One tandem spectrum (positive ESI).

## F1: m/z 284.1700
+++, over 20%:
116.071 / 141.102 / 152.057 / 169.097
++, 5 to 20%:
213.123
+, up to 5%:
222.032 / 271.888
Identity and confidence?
Fragments with one fitting formula: 141.102 C7H13N2O+, 116.071 C5H10NO2+. No confident formula. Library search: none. tR 66 s.

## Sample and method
Source given for the study: environmental samples
Acquired on: Q Exactive
Preparation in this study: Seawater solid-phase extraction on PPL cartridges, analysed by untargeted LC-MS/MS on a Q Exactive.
Material: coastal sea water DOM
Extract: PPL solid-phase extraction
Study: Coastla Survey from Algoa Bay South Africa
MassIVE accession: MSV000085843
